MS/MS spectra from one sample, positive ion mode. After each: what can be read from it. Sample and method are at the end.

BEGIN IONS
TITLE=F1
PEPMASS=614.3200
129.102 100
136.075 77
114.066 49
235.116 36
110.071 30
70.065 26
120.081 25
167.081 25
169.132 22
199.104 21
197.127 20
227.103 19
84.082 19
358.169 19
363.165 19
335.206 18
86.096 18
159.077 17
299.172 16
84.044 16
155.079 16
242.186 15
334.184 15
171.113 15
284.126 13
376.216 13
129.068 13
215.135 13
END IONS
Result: Small ions: 120.081 C8H10N+, 86.096 C5H12N+, 84.082 C5H10N+, 70.065 C4H8N+. Possible markers: 120.081 (phenylalanine immonium), 86.096 (leucine or isoleucine immonium), 84.082 (lysine or pipecolate immonium). RT = 3.8 min

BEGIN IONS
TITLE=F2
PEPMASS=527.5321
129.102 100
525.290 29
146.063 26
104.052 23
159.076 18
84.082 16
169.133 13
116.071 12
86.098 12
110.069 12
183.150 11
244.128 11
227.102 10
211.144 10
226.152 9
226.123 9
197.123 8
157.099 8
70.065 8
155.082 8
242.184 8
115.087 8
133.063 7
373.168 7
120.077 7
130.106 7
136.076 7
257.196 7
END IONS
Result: Small ions: 116.071 C5H10NO2+, 115.087 C5H11N2O+, 86.098 C5H12N+, 84.082 C5H10N+, 70.065 C4H8N+. Possible markers: 84.082 (lysine or pipecolate immonium). RT = 3.8 min

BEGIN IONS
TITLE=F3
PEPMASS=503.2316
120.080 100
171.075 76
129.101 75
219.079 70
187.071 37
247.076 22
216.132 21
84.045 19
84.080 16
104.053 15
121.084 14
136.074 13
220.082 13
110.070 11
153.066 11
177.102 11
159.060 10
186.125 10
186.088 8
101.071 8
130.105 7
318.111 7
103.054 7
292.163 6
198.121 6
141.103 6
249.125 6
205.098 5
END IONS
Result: Small ions: 101.071 C4H9N2O+, 84.080 C5H10N+, 84.045 C4H6NO+. Possible markers: 84.080 (lysine or pipecolate immonium), 84.045 (glutamate or glutamine fragment). RT = 3.8 min

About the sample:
Source given for the study: food metagenome
Instrument: maXis
Preparation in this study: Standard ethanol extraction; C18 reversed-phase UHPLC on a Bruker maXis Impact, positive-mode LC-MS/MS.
Sample metadata: method: C18 RP-UHPLC, positive mode, maXis Impact; material: chicken and gravy baby food; extract: ethanol
Data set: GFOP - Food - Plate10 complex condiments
